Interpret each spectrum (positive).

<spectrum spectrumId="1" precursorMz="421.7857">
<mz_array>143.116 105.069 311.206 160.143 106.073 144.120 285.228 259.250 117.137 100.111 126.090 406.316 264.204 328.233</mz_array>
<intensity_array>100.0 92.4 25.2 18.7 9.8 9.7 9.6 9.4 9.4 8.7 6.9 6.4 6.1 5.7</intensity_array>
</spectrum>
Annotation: Low-mass fragments fit 160.143 C7H18N3O+, 117.137 C6H17N2+, 105.069 C8H9+, 100.111 C6H14N+. Elutes at 418 s.

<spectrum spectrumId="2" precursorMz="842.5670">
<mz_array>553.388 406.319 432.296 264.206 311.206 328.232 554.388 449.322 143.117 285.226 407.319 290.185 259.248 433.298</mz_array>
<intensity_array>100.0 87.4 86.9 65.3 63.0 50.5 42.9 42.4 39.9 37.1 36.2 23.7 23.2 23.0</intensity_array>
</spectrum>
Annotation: Low-mass fragments fit 143.117 C7H15N2O+. Elutes at 418 s.

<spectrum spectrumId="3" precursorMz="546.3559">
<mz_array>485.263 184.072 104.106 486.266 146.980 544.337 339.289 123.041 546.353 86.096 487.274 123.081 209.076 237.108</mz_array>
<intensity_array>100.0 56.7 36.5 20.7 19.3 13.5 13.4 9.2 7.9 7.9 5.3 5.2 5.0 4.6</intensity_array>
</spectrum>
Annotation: The ion is C28H53NO7P+. This scan alone may not settle the call. Elutes at 430 s.

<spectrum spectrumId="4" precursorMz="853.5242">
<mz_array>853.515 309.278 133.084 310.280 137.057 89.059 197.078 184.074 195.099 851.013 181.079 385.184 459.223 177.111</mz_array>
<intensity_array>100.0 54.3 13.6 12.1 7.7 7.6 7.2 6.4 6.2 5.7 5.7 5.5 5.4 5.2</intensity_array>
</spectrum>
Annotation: Low-mass fragments fit 89.059 C4H9O2+. Elutes at 481 s.

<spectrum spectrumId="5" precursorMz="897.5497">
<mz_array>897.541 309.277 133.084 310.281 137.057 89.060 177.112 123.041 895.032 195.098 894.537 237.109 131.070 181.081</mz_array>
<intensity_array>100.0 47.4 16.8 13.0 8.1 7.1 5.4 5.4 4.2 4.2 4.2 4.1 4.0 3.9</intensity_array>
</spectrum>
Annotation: Low-mass fragments fit 131.070 C6H11O3+, 89.060 C4H9O2+. Commonly read as 89.060 (polyethylene glycol unit), though other structures fit. Elutes at 482 s.

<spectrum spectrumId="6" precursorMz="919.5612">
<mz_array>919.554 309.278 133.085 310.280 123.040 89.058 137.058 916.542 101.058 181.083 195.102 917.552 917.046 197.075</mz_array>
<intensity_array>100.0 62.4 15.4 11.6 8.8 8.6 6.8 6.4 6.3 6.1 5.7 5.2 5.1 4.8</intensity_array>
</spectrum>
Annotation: Low-mass fragments fit 89.058 C4H9O2+. Elutes at 483 s.

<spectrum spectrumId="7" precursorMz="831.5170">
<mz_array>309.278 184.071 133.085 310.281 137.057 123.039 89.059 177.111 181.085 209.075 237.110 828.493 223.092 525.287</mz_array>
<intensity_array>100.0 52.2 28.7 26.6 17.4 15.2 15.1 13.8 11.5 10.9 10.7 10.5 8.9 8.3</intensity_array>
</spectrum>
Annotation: Low-mass fragments fit 89.059 C4H9O2+. Commonly read as 89.059 (polyethylene glycol unit), though other structures fit. Elutes at 483 s.

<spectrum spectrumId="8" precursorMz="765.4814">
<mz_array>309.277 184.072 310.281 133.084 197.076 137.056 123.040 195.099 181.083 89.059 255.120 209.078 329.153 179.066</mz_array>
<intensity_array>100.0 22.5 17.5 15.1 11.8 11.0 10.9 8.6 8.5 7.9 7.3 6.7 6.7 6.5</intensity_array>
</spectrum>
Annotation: Low-mass fragments fit 89.059 C4H9O2+. Elutes at 486 s.

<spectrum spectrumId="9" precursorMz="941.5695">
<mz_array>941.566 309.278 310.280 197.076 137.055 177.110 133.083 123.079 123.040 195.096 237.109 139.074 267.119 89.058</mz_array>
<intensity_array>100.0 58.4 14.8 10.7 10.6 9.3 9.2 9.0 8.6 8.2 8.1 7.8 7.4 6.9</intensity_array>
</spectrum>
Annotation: Low-mass fragments fit 89.058 C4H9O2+. Elutes at 486 s.

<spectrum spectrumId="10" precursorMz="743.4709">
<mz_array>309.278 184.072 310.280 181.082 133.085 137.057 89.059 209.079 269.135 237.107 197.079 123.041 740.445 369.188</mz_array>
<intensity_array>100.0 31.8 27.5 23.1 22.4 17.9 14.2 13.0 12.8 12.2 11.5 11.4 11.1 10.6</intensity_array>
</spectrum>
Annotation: Low-mass fragments fit 133.085 C6H13O3+, 89.059 C4H9O2+. Commonly read as 133.085 (polyethylene glycol unit), though other structures fit. Elutes at 487 s.

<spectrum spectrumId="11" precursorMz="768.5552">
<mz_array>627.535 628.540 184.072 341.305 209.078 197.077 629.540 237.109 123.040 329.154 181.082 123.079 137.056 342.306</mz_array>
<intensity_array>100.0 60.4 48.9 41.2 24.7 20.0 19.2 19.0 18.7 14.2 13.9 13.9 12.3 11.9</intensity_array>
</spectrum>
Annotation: Best ion formula, uncertain: C43H79NO8P+. Elutes at 535 s.

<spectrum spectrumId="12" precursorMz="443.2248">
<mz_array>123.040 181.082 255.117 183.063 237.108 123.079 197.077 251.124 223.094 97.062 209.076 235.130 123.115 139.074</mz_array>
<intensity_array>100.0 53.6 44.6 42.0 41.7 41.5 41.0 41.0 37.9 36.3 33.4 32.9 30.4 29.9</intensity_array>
<assignment>"" "" "" "C9H11O4+" "" "" "" "C12H20NaO4+" "C12H15O4+" "C4H10NaO+" "" "" "C9H15+" "C8H11O2+"</assignment>
</spectrum>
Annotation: Likely formula C20H36O9 ([M+Na]+, ion C20H36NaO9+). Estimated probability 0.70. Elutes at 553 s.

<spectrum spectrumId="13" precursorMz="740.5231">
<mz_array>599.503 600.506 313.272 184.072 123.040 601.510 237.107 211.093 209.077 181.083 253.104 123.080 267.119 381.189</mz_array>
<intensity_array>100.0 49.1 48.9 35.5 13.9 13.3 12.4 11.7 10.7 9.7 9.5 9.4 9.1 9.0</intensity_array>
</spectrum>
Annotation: The ion is C41H75NO8P+. Elutes at 557 s.

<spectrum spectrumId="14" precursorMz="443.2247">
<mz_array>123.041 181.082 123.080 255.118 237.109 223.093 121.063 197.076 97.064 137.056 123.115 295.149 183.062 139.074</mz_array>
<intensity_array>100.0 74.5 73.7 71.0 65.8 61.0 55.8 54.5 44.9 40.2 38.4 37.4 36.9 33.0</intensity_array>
<assignment>"" "" "" "" "" "" "C8H9O+" "" "C6H9O+" "" "C9H15+" "C14H24NaO5+" "C7H12NaO4+" "C8H11O2+"</assignment>
</spectrum>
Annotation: Best ion formula, uncertain: C20H36NaO9+. This scan alone may not settle the call. Estimated probability 0.72. Elutes at 561 s.

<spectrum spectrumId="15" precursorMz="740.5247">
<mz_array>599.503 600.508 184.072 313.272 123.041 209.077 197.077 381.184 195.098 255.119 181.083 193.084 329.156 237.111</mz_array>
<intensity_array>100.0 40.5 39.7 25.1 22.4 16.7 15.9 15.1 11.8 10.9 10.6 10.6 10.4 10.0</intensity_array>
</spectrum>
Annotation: The ion is C41H75NO8P+. Elutes at 561 s.

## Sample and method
Organism listed for the study: Homo sapiens
MS platform: maXis
Method: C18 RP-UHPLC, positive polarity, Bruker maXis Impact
Extract: ethanol
Project: CIAO C18-LC-MS/MS Positive Polarity
